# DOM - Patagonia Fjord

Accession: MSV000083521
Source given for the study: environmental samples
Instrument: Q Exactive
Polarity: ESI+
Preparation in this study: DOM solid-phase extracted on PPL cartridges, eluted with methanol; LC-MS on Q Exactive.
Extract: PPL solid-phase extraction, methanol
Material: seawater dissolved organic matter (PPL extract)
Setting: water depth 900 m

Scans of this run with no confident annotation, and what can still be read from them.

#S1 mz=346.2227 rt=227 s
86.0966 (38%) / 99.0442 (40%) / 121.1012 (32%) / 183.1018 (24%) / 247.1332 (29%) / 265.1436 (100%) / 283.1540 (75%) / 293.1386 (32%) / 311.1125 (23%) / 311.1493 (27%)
Tentative composition C17H32NO6+. Confidence 0.75.

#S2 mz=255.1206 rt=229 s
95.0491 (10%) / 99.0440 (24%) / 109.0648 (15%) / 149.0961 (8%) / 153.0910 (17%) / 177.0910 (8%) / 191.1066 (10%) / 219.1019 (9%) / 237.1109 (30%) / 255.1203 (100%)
Tentative composition C11H20NaO5+. Another ion of the same compound would help confirm this. Confidence 0.76.

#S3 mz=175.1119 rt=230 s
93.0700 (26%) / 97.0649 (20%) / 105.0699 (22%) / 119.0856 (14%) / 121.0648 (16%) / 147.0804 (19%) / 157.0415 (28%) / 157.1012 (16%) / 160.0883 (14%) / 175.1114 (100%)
Composition C12H15O+; not identified further. Confidence 1.00.

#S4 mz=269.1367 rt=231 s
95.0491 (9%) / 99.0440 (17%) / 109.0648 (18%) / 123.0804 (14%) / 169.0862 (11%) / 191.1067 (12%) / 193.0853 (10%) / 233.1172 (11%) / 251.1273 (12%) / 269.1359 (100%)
Tentative composition C12H22NaO5+. Another ion of the same compound would help confirm this. Confidence 0.88.

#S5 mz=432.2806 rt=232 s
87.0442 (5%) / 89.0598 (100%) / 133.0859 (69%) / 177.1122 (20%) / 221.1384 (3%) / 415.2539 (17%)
Likely Nonaethylene glycol, OCCOCCOCCOCCOCCOCCOCCOCCOCCO (C18H38O10, [M+NH4]+). Likely class: Organooxygen compounds. Confidence 0.88.
Ranked candidates for C18H38O10 [M+NH4]+: Nonaethylene glycol, OCCOCCOCCOCCOCCOCCOCCOCCOCCO, p=88% | not listed, p=12%

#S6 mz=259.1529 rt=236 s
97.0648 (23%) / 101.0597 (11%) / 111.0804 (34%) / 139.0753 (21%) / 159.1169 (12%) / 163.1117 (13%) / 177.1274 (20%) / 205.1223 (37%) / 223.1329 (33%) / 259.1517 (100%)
Fragments with one fitting formula: 159.1169 C12H15+, 111.0804 C7H11O+, 97.0648 C6H9O+.

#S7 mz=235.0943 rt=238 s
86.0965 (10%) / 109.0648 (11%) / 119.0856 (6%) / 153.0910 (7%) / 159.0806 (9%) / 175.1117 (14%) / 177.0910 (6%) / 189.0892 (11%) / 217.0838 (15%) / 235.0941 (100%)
Losses from the precursor: H2O to 217.0838, CH2O2 to 189.0892. Fragments with one fitting formula: 119.0856 C9H11+, 109.0648 C7H9O+, 86.0965 C5H12N+. Commonly read as 86.0965 (leucine or isoleucine immonium), though other structures fit.

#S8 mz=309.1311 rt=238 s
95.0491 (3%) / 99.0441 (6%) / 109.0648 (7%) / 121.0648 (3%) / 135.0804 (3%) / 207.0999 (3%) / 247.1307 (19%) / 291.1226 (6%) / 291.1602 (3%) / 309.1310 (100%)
Ion C14H22NaO6+, likely [M+Na]+ of C14H22O6; structure open. Confidence 0.87.

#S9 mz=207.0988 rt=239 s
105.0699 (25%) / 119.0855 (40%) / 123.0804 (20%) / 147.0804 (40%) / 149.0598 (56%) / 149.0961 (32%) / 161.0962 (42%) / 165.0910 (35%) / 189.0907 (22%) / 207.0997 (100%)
Tentative composition C10H16NaO3+. Another ion of the same compound would help confirm this. Confidence 0.55.

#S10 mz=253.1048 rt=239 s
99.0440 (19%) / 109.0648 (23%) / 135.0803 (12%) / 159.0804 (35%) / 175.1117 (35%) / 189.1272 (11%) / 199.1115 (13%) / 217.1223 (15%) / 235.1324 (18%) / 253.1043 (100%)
Tentative composition C11H18NaO5+. Confidence 0.66.

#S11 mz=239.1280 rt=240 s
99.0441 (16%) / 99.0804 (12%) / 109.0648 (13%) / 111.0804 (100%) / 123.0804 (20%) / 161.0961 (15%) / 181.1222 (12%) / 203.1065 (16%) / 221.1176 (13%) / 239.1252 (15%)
Ion C13H19O4+, likely [M+H]+ of C13H18O4; structure open. This scan alone may not settle the call. Confidence 0.78.

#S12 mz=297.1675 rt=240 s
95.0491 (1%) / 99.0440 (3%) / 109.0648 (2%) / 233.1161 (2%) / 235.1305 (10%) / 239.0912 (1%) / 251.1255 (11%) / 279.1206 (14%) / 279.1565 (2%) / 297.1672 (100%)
Likely inorganic or metal-containing ion. This scan alone may not settle the call. Confidence 0.78.

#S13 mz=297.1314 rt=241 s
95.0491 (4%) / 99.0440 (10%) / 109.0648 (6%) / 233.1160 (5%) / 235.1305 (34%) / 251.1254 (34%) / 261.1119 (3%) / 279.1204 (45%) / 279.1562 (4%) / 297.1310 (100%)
Tentative composition C13H22NaO6+. Another ion of the same compound would help confirm this. Confidence 0.89.

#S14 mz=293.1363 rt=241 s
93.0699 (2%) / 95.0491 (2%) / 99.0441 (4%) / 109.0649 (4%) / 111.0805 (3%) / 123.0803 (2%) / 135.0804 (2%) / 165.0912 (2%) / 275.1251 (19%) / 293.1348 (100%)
Tentative composition C14H22NaO5+. Confidence 0.81.

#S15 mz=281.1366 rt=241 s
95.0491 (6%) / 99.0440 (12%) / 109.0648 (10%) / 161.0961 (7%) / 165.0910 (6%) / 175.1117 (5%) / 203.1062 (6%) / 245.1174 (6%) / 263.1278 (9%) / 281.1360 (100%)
Tentative composition C13H22NaO5+. Another ion of the same compound would help confirm this. Confidence 0.77.

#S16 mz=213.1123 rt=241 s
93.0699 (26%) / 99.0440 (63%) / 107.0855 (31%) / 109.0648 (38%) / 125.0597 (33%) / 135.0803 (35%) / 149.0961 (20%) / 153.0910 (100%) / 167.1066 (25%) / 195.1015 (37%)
Composition C11H17O4+; not identified further. This scan alone may not settle the call. Confidence 0.98.

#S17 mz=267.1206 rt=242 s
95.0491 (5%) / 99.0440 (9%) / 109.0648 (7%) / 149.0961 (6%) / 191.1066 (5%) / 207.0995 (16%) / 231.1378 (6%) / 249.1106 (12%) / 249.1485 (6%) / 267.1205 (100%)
Tentative composition C12H20NaO5+. Confidence 0.80.

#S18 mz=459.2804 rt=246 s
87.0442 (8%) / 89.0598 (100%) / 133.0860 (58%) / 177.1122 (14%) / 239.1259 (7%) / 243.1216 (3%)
Likely decaethylene glycol, OCCOCCOCCOCCOCCOCCOCCOCCOCCOCCO (C20H42O11, [M+H]+). Likely class: Organooxygen compounds. Confidence 0.90.
Ranked candidates for C20H42O11 [M+H]+: decaethylene glycol, OCCOCCOCCOCCOCCOCCOCCOCCOCCOCCO, p=90% | not listed, p=10%

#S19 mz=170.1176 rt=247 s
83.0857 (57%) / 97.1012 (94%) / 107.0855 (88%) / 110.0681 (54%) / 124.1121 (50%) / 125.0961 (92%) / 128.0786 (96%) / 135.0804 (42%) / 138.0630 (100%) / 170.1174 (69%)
Composition C9H16NO2+; not identified further. Confidence 1.00.
Ranked candidates for C9H17NO3 [M+H-H2O]+: 9-amino-9-oxononanoic acid, NC(=O)CCCCCCCC(=O)O, p=10% | not listed, p=90%

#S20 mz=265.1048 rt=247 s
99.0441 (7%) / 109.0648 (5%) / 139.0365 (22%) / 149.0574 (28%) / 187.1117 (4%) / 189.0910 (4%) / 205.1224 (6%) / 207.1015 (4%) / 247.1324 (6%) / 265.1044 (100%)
Ion C12H18NaO5+, likely [M+Na]+ of C12H18O5; structure open. Confidence 0.77.

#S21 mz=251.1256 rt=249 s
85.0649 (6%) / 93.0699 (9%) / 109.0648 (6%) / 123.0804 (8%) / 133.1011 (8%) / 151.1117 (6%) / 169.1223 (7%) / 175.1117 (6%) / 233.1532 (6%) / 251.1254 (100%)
Ion C12H20NaO4+, likely [M+Na]+ of C12H20O4; structure open. Confidence 0.84.

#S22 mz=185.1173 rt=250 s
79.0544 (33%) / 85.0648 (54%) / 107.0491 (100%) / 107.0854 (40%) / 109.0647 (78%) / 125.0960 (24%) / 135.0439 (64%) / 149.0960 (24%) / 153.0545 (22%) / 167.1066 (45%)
Ion C10H17O3+, likely [M+H]+ of C10H16O3; structure open. Confidence 0.85.

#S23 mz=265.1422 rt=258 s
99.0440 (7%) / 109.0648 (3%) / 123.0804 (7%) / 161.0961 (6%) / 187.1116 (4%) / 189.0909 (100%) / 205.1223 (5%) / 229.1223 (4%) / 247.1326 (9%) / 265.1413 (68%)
Fragments with one fitting formula: 99.0440 C5H7O2+.

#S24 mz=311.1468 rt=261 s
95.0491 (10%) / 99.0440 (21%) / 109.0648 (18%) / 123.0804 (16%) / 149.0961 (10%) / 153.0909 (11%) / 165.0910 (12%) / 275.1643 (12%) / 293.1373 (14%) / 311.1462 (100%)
Ion C14H24NaO6+, likely [M+Na]+ of C14H24O6; structure open. This scan alone may not settle the call. Confidence 0.89.
Ranked candidates for C14H24O6 [M+Na]+: 3,10-dihydroxy-4,9-dimethyldodec-6-enedioic acid, CC(CC=CCC(C)C(O)CC(=O)O)C(O)CC(=O)O, p=24% | not listed, p=76%

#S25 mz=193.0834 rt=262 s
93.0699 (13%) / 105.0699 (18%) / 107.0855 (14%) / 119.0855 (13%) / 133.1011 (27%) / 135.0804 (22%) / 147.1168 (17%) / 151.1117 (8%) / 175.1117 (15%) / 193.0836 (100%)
Tentative composition C9H14NaO3+. Confidence 0.82.

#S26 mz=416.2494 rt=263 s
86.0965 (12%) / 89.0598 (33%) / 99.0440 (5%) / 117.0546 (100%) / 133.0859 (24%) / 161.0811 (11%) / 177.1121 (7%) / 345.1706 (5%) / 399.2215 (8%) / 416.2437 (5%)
[M+NH4]+ of C17H34O10; a weak lead is COC(=O)COCCOCCOCCOCCOCCOCCOCCO or something close to it. Likely class: Carboxylic acids and derivatives. Confidence 0.52.
Ranked candidates for C17H34O10 [M+NH4]+: COC(=O)COCCOCCOCCOCCOCCOCCOCCO, p=38% | not listed, p=62%

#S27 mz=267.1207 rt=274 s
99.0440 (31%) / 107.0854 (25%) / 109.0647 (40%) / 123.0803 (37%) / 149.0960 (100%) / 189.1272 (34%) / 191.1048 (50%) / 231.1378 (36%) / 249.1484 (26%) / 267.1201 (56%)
Ion C12H20NaO5+, likely [M+Na]+ of C12H20O5; structure open. Confidence 0.82.

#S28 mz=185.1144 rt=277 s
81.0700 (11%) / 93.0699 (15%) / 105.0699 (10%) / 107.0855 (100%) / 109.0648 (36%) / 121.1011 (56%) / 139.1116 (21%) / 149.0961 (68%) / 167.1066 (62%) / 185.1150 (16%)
Tentative composition C8H18NaO3+. Another ion of the same compound would help confirm this.

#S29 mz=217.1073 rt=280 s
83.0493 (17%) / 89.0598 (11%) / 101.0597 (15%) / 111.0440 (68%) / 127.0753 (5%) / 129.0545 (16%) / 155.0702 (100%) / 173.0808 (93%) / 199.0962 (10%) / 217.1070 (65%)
[M+H]+ of C10H16O5; best candidate, uncertain: Lactone G (AA-DEG), O=C1CCCCC(=O)OCCOCCO1. Confidence 0.62.
Ranked candidates for C10H16O5 [M+H]+: Lactone G (AA-DEG), O=C1CCCCC(=O)OCCOCCO1, p=62% | not listed, p=38%

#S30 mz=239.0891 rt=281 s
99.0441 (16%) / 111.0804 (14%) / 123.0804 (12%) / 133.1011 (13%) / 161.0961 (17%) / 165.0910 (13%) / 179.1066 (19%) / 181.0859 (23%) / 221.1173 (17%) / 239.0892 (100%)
Tentative composition C10H16NaO5+. Another ion of the same compound would help confirm this. Confidence 0.79.

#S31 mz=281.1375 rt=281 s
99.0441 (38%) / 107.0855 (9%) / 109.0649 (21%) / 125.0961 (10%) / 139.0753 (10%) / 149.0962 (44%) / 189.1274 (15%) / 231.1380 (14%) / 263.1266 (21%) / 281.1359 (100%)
Losses from the precursor: H2O to 263.1266. Fragments with one fitting formula: 109.0649 C7H9O+, 107.0855 C8H11+, 99.0441 C5H7O2+.

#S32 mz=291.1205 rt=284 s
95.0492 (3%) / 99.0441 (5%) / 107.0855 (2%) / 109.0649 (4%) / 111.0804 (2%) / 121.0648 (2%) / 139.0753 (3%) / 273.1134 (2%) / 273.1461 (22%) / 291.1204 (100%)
Tentative composition C14H20NaO5+.

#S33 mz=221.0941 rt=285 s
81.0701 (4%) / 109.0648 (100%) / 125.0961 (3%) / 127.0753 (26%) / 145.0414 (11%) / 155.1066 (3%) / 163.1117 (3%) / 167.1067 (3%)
Tentative formulas, best first: C9H18O4P+ (77% of fragment height). Fragments with one fitting formula: 127.0753 C7H11O2+.

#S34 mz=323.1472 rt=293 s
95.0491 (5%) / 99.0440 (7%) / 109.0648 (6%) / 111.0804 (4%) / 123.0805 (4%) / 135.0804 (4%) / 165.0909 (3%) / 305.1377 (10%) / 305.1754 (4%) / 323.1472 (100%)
Ion C15H24NaO6+, likely [M+Na]+ of C15H24O6; structure open. Confidence 0.81.
